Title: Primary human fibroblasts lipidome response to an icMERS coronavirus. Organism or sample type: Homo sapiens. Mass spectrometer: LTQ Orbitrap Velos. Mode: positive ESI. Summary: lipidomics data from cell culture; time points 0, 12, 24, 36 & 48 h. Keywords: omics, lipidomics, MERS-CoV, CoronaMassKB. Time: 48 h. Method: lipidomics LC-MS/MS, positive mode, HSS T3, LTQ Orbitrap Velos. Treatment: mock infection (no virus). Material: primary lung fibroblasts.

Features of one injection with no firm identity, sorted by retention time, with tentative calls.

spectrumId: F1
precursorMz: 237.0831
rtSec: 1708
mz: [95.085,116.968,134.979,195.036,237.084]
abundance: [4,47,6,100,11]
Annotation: Reads as calcium adduct ion (CaC8H21O3S+). (p = 0.93)

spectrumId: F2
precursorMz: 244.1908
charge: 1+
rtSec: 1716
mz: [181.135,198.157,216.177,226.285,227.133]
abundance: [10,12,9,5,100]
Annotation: Tentative composition C13H26NO3+. A better scan would help confirm this. Much of the strong signal is not assigned to this ion.

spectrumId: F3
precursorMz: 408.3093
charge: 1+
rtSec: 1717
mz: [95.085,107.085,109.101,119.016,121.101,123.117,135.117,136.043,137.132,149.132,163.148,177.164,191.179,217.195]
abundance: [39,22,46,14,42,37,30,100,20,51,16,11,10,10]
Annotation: By mass alone: 163.148 C12H19+, 149.132 C11H17+, 137.132 C10H17+, 135.117 C10H15+, 123.117 C9H15+, 121.101 C9H13+, 109.101 C8H13+, 107.085 C8H11+, 95.085 C7H11+.

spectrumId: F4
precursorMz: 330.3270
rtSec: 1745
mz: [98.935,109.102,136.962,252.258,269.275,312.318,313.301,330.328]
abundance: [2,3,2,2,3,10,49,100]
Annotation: Neutral losses: NH3 to 313.301. By mass alone: 109.102 C8H13+.

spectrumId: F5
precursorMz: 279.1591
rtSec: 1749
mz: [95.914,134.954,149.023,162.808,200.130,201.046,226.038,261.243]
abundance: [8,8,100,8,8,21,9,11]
ion: [null,null,"C8H5O3+",null,null,null,null,null]
Annotation: Ion C16H23O4+, likely [M+H]+ of C16H22O4; structure open. Class: Benzene and substituted derivatives. (p = 0.77).
Possible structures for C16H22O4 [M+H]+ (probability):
- Diisobutyl phthalate, CC(C)COC(=O)c1ccccc1C(=O)OCC(C)C: 0.18
- Octyl hydrogen phthalate, CCCCCCCCOC(=O)c1ccccc1C(=O)O: 0.05
- Dibutyl phthalate, CCCCOC(=O)c1ccccc1C(=O)OCCCC: 0.05
- not listed: 0.72

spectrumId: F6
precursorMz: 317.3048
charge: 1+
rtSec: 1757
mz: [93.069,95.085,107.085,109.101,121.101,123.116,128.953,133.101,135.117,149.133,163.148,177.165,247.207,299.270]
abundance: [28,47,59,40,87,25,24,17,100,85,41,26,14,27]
ion: ["C7H9+","C7H11+","C8H11+","C8H13+","C9H13+","C9H15+",null,null,"C10H15+","C11H17+","C12H19+",null,null,null]
Annotation: Tentatively the lipid MG O-16:0 (C19H40O3, [M+H]+). (p = 0.59)

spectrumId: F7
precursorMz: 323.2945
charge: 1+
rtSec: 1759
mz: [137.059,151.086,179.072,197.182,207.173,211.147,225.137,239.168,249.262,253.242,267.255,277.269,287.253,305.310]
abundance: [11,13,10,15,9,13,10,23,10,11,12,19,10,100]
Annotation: Composition C21H39O2+; not identified further. A better scan would help confirm this. Much of the strong signal is not assigned to this ion.

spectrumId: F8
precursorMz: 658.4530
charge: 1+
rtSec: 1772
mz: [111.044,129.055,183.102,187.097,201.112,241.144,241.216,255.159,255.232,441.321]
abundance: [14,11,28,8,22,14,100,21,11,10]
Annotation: Tentative formulas, best first: C35H64NO10+ (score 0.76, explains 97%). Top candidate: [M+NH4]+ of C35H60O10. Under C35H64NO10+: fragments: 441.321 C25H45O6+, 255.232 C16H31O2+, 255.159 C14H23O4+, 241.216 C15H29O2+, 241.144 C13H21O4+, 201.112 C10H17O4+, 187.097 C9H15O4+, 183.102 C10H15O3+, 129.055 C6H9O3+, 111.044 C6H7O2+.

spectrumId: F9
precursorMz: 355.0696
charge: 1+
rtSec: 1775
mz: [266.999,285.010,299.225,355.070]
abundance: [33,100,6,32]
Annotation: Likely siloxane background ion. (p = 0.95)

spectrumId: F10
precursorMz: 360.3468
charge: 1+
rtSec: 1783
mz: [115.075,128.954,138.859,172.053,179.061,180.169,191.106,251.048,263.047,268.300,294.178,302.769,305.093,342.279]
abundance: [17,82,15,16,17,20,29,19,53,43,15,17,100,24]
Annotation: Tentative composition C21H46NO3+. A better scan would help confirm this.

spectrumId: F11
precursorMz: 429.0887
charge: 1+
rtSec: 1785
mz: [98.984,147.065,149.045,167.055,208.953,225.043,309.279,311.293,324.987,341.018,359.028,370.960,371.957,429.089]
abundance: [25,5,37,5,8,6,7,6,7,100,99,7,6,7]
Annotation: Likely siloxane background ion. (p = 0.95)

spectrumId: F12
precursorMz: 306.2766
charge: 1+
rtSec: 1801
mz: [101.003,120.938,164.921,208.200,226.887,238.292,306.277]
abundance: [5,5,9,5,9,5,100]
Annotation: Tentative composition C18H37NNaO+. Another ion of the same compound would help confirm this.

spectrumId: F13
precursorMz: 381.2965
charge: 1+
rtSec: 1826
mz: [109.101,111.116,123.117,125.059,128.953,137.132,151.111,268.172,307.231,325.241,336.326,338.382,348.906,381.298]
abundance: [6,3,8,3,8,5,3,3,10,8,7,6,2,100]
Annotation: Tentative composition C21H42NaO4+. A better scan would help confirm this.

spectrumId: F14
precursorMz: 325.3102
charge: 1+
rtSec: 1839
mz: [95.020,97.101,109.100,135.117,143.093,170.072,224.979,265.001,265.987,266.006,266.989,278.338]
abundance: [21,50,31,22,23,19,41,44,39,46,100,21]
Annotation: Composition C21H41O2+; not identified further. A better scan would help confirm this.

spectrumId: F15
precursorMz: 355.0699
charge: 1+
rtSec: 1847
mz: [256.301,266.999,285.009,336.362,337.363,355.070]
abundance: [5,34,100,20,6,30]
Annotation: Likely siloxane background ion. (p = 0.95)

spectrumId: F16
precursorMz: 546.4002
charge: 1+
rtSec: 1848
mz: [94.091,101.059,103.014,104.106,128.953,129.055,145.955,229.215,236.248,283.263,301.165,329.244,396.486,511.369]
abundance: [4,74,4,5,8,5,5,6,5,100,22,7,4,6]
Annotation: By mass alone: 129.055 C6H9O3+, 101.059 C5H9O2+.

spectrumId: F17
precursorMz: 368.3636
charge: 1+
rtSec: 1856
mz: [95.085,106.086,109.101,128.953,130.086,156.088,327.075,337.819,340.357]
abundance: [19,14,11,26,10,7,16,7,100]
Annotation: Tentative formulas, best first: C22H46N3O+ (score 0.18, explains 45%). By mass alone: 109.101 C8H13+, 106.086 C4H12NO2+, 95.085 C7H11+.

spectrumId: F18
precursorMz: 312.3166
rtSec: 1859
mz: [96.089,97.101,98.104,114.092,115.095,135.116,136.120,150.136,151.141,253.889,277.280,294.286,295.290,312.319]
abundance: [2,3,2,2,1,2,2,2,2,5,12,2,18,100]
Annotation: Neutral losses: NH3 to 295.290, H2O + NH3 to 277.280. By mass alone: 97.101 C7H13+.

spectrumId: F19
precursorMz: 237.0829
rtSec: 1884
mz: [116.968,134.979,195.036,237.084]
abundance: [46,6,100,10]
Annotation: Reads as calcium adduct ion (CaC8H21O3S+). (p = 0.93)

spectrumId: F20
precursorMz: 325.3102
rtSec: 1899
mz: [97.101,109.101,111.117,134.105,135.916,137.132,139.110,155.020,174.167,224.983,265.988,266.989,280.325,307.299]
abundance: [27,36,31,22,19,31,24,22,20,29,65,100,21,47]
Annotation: Composition C21H41O2+; not identified further. A better scan would help confirm this.

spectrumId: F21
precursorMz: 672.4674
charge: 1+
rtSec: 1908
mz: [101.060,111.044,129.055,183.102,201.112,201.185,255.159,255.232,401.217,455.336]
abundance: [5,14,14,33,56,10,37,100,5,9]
ion: ["C5H9O2+","C6H7O2+","C6H9O3+","C10H15O3+","C10H17O4+","C12H25O2+","C14H23O4+","C16H31O2+","C20H33O8+","C26H47O6+"]
Annotation: Tentative composition C36H66NO10+. (p = 0.58)

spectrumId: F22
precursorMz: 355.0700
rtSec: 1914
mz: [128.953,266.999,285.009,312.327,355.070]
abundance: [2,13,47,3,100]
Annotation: Likely siloxane background ion. (p = 0.95)

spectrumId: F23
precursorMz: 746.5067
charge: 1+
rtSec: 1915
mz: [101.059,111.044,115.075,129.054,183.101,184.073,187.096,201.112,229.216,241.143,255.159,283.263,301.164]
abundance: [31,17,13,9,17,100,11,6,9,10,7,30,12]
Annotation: By mass alone: 129.054 C6H9O3+, 115.075 C6H11O2+, 111.044 C6H7O2+.

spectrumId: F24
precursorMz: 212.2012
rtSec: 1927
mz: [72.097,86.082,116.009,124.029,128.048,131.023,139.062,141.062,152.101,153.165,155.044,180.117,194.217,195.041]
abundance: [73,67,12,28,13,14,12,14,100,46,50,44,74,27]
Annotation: Tentative composition C13H26NO+. A better scan would help confirm this. Much of the strong signal is not assigned to this ion.

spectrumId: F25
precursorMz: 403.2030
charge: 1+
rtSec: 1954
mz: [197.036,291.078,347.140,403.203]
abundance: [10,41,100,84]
ion: ["C9H10O3P+","C15H16O4P+","C19H24O4P+ loss of C4H8","C23H32O4P+ precursor"]
Annotation: Tentative composition C23H32O4P+. (p = 0.60).
Possible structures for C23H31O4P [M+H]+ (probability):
- Cc1cc2c(c(C(C)(C)C)c1)OP(=O)(O)Oc1c(cc(C)cc1C(C)(C)C)C2: 0.16
- not listed: 0.84

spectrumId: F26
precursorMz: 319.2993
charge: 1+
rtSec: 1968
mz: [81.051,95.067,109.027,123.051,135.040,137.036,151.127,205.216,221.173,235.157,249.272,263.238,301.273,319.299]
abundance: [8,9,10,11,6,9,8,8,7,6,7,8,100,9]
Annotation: Composition C22H39O+; not identified further. A better scan would help confirm this. Much of the strong signal is not assigned to this ion.

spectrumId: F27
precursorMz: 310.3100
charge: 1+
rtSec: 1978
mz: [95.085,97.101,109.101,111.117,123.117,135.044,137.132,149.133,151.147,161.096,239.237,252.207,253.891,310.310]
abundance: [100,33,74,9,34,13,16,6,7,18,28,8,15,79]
ion: ["C7H11+","C7H13+","C8H13+","C8H15+","C9H15+",null,"C10H17+","C11H17+","C11H19+",null,"C16H31O+ loss of C4H9N",null,null,"C20H40NO+ precursor"]
Annotation: Tentative composition C20H40NO+. A better scan would help confirm this. (p = 0.73)

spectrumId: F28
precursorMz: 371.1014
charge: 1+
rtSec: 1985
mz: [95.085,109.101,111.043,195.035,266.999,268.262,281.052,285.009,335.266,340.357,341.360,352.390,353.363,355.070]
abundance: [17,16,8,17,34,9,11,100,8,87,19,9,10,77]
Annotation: By mass alone: 109.101 C8H13+, 95.085 C7H11+.

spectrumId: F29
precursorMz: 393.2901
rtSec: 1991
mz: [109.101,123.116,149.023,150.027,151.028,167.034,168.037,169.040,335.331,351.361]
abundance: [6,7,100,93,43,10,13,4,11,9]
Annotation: By mass alone: 123.116 C9H15+, 109.101 C8H13+.
